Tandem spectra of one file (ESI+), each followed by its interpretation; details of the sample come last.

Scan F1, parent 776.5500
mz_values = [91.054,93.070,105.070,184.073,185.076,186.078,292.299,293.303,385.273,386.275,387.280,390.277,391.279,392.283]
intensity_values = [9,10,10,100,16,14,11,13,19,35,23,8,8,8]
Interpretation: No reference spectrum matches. No formula scored well. Fragments with one fitting formula: 105.070 C8H9+, 93.070 C7H9+, 91.054 C7H7+. tR 2489 s.

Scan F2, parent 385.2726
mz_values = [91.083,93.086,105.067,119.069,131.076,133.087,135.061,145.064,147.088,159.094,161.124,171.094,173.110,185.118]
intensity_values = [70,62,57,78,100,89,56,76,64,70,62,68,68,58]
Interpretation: Best ion formula, uncertain: C25H37O3+. Much of the strong signal is not assigned to this ion. tR 2493 s.

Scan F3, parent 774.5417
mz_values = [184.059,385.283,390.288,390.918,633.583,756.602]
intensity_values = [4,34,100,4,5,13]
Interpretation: Best ion formula, uncertain: C45H77NO7P+. A better scan would help confirm this. tR 2496 s.

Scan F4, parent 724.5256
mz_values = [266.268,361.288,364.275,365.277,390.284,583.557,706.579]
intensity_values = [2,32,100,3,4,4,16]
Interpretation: Best ion formula, uncertain: C41H75NO7P+. A better scan would help confirm this. tR 2511 s.
Peak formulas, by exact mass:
  361.288 C27H37+

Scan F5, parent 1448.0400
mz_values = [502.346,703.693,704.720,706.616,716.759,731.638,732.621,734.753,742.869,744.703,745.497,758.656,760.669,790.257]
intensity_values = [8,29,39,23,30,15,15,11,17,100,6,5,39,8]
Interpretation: Best ion formula, uncertain: C82H149N2O14P2+. This ion alone may not settle the call. Much of the strong signal is not assigned to this ion. tR 2564 s.

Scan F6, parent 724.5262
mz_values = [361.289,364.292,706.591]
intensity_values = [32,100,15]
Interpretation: Best ion formula, uncertain: C41H75NO7P+. A better scan would help confirm this. tR 2571 s.

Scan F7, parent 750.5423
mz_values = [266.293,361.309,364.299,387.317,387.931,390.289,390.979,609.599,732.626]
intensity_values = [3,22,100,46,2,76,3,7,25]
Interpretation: Composition C43H77NO7P+; not identified further. A better scan would help confirm this. tR 2589 s.
Peak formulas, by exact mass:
  364.299 C26H38N+
  361.309 C24H41O2+

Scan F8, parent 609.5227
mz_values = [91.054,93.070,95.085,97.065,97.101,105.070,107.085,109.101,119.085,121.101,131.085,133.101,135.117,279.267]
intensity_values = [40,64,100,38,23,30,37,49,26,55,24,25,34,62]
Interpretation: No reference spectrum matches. Tentative formulas, best first: C41H69O3+ 0.85. Top candidate: [M+H]+ of C41H68O3. Assuming C41H69O3+: fragment formulas: 279.267 C19H35O+, 135.117 C10H15+, 133.101 C10H13+, 131.085 C10H11+, 121.101 C9H13+, 119.085 C9H11+, 109.101 C8H13+, 107.085 C8H11+, 105.070 C8H9+, 97.101 C7H13+, 97.065 C6H9O+, 95.085 C7H11+, 93.070 C7H9+, 91.054 C7H7+. tR 2594 s.

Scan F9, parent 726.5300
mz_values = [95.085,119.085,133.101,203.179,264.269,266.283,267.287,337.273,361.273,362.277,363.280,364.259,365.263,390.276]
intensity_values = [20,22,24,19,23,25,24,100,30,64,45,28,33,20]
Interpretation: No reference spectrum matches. No formula scored well. Fragments with one fitting formula: 133.101 C10H13+, 119.085 C9H11+, 95.085 C7H11+. tR 2612 s.

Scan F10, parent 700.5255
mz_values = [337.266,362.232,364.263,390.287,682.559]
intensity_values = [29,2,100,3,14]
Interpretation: Best ion formula, uncertain: C39H75NO7P+. Class: Glycerophospholipids. tR 2668 s.
Peak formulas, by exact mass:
  364.263 C25H34NO+

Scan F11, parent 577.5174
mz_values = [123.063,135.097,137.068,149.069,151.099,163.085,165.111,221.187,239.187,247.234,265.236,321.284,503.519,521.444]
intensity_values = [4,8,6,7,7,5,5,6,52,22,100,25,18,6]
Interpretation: Composition C37H69O4+; not identified further. A better scan would help confirm this. Much of the strong signal is not assigned to this ion. tR 2669 s.

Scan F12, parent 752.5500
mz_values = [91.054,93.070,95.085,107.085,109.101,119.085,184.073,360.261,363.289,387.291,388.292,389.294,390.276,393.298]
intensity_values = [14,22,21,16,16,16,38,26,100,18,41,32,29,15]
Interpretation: Best ion formula, uncertain: C43H77NO7P+. The selected precursor is its M+2 isotope peak. tR 2704 s.

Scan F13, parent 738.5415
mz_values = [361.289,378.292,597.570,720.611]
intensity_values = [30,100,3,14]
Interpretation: Composition C42H77NO7P+; not identified further. A better scan would help confirm this. tR 2744 s.
Peak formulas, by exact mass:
  361.289 C27H37+

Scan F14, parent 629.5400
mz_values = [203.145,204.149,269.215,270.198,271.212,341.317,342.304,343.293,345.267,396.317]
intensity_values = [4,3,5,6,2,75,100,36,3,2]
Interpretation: Best ion formula, uncertain: C41H71O4+. The selected precursor is its M+2 isotope peak. tR 2752 s.

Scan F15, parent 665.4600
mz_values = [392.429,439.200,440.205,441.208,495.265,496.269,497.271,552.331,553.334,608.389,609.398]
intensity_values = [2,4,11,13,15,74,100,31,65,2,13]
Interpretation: Best ion formula, uncertain: C42H64O4P+. The selected precursor is its M+2 isotope peak. tR 2817 s.

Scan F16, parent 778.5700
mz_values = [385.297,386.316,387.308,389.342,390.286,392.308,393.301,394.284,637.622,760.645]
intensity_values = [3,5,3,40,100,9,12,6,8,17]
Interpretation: Composition C45H81NO7P+; not identified further. A better scan would help confirm this. tR 2831 s.

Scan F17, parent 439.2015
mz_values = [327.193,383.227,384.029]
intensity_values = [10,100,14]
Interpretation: Best ion formula, uncertain: C26H32O4P+. A better scan would help confirm this. Much of the strong signal is not assigned to this ion. tR 2848 s.

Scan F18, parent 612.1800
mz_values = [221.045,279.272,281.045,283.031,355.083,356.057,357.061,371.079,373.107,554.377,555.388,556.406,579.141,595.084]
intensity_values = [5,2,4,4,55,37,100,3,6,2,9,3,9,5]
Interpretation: Reads as siloxane background ion. A better scan would help confirm this. tR 2849 s.

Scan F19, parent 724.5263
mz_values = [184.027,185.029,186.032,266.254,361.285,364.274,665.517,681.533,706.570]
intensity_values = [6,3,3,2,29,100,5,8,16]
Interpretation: Best ion formula, uncertain: C41H75NO7P+. A better scan would help confirm this. tR 2862 s.
Peak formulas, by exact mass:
  361.285 C20H42O3P+

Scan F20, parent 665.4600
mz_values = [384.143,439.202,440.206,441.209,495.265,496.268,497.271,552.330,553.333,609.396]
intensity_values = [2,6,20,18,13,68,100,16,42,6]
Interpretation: Best ion formula, uncertain: C42H64O4P+. The selected precursor is its M+2 isotope peak. tR 2881 s.

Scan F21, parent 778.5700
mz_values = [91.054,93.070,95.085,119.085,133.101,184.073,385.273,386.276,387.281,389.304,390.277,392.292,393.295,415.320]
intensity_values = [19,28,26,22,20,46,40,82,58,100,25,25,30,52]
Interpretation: Best ion formula, uncertain: C45H81NO7P+. tR 2892 s.
Peak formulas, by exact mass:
  415.320 C27H43O3+
  392.292 C20H43NO4P+
  390.277 C20H41NO4P+
  389.304 C25H41O3+
  184.073 C5H15NO4P+
  133.101 C10H13+
  119.085 C9H11+
  95.085 C7H11+
  93.070 C7H9+
  91.054 C7H7+

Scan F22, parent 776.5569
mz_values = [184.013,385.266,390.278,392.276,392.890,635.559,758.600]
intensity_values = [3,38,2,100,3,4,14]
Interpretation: Composition C45H79NO7P+; not identified further. tR 2900 s.

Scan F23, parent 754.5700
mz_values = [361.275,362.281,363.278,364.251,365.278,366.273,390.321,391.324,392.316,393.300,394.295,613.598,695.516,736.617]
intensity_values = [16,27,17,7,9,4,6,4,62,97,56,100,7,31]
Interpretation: Best ion formula, uncertain: C43H81NO7P+. A better scan would help confirm this. tR 2914 s.
Peak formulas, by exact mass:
  394.295 C23H40NO4+
  393.300 C24H41O4+
  392.316 C24H42NO3+
  363.278 C22H37NO3+•
  362.281 C19H41NO3P+

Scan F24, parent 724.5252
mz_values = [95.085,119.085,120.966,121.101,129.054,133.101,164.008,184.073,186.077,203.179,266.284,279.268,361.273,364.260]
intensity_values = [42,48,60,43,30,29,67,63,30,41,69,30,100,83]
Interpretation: Best ion formula, uncertain: C41H75NO7P+. tR 2926 s.
Peak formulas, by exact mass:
  364.260 C18H39NO4P+
  361.273 C23H37O3+
  279.268 C19H35O+
  266.284 C18H36N+
  203.179 C15H23+
  184.073 C5H15NO4P+
  133.101 C10H13+
  129.054 C6H9O3+
  121.101 C9H13+
  119.085 C9H11+
  95.085 C7H11+

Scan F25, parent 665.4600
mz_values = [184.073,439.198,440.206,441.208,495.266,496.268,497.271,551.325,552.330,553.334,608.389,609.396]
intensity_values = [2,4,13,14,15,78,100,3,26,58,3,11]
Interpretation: Best ion formula, uncertain: C42H64O4P+. The selected precursor is its M+2 isotope peak. tR 2948 s.

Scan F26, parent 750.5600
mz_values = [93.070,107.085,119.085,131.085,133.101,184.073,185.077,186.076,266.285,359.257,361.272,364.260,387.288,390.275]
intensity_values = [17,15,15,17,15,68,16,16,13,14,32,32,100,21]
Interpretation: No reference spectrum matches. No formula scored well. Fragments with one fitting formula: 133.101 C10H13+, 131.085 C10H11+, 119.085 C9H11+, 107.085 C8H11+, 93.070 C7H9+. tR 3000 s.

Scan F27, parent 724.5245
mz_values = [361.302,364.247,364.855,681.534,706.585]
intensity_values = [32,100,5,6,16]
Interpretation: Best ion formula, uncertain: C41H75NO7P+. tR 3006 s.
Peak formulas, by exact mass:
  364.247 C21H34NO4+

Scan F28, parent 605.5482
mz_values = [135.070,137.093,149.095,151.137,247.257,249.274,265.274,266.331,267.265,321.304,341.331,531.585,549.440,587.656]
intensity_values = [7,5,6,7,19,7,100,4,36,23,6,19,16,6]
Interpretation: Composition C39H73O4+; not identified further. A better scan would help confirm this. Much of the strong signal is not assigned to this ion. tR 3012 s.

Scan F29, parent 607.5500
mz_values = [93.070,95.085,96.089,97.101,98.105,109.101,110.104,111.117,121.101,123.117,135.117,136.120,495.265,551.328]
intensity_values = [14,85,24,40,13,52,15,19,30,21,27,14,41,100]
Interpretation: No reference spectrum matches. No formula scored well. Fragments with one fitting formula: 135.117 C10H15+, 123.117 C9H15+, 121.101 C9H13+, 111.117 C8H15+, 109.101 C8H13+, 97.101 C7H13+, 95.085 C7H11+, 93.070 C7H9+. tR 3047 s.

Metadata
Organism: Homo sapiens
Acquired on: LTQ Orbitrap Velos
Preparation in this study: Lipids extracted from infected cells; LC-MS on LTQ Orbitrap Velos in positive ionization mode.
Sample metadata: time: 12 h post-infection; method: lipidomics, positive ionization, LTQ Orbitrap Velos; material: cells; dose: MOI 5; treatment: icSARS-CoV delta ORF6 mutant infection; strain: 2B4
Project: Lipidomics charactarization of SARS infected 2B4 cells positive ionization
Tags: proteomics
Repository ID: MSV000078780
